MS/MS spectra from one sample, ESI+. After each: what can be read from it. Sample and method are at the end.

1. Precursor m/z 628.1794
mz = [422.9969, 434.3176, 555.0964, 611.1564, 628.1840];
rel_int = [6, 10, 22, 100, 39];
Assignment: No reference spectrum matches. Tentative formulas, best first: C26H34N3O13S+ (80% of fragment height). Neutral losses: NH3 to 611.1564. Observed at 0.6 min.

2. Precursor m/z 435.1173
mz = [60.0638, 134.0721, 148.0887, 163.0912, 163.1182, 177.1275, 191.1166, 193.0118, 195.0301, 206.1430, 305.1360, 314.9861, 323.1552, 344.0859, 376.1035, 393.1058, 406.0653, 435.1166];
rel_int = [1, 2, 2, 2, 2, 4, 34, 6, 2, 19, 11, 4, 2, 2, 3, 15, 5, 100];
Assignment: [M+H]+ of C18H19ClN6O5, probably CCN(CC)c1ccc(N=Nc2c(Cl)cc([N+](=O)[O-])cc2[N+](=O)[O-])c(NC(C)=O)c1. (p = 0.74). Observed at 1.4 min.
Fragment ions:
m/z 177.1275 C12H17O+
m/z 305.1360 C13H17N6O3+
m/z 393.1058 C16H18ClN6O4+ (C2H2O lost)
m/z 435.1166 C18H20ClN6O5+ (precursor)
Structure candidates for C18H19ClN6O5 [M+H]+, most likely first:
CCN(CC)c1ccc(N=Nc2c(Cl)cc([N+](=O)[O-])cc2[N+](=O)[O-])c(NC(C)=O)c1 (0.74)
something else (0.26)

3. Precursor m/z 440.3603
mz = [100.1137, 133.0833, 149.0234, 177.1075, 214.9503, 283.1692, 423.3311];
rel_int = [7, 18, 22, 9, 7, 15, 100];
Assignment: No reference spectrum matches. No confident formula. Observed at 1.3 min.

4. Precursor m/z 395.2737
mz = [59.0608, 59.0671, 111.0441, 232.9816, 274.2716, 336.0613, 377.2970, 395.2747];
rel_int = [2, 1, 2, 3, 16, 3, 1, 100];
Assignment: Tentative composition C21H40NaO5+. This ion alone may not settle the call. Observed at 1.2 min.

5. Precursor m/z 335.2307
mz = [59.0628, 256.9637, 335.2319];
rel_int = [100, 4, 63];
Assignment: Tentative composition C19H31N2O3+. This ion alone may not settle the call. Some main peaks are unassigned, so the spectrum may be mixed. Observed at 0.9 min.

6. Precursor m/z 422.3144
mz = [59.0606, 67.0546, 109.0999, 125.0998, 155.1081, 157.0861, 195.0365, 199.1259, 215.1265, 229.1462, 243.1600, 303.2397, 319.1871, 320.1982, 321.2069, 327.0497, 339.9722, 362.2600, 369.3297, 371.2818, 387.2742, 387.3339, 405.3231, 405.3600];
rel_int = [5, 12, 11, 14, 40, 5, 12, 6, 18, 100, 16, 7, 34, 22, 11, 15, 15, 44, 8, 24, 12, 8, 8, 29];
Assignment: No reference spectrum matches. No confident formula. Small ions: 155.1081 C9H15O2+, 67.0546 C5H7+. Observed at 2.0 min.

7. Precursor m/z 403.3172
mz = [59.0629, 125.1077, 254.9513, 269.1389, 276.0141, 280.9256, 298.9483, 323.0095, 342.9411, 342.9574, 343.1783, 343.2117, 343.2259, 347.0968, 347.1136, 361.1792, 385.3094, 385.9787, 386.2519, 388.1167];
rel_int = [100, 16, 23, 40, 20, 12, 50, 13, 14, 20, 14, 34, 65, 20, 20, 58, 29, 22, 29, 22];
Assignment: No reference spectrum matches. No confident formula. Neutral losses: H2O to 385.3094. Small ions: 125.1077 C7H13N2+. Observed at 1.2 min.

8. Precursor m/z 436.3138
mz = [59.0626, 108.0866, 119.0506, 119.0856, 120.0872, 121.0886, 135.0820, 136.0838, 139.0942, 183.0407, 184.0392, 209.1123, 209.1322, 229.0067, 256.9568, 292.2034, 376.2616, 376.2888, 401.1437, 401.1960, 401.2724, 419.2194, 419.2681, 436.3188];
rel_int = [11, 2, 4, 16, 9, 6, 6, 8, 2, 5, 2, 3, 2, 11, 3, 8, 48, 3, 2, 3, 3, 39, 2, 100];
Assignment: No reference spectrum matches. No confident formula. Small ions: 135.0820 C9H11O+, 119.0856 C9H11+. Observed at 0.6 min.

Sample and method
Organism or sample type: Homo sapiens
Study design: Fasted plasma from bipolar disorder patients and healthy controls was profiled by lipidomics after a 7-day diet journaling period. The aim is to find differences in lipid concentrations between bipolar and control subjects while correcting for diet, age, gender and medication.
Method: positive mode QTOF
Clinical group: bipolar disorder (type I)
Material: fasted plasma
Dataset: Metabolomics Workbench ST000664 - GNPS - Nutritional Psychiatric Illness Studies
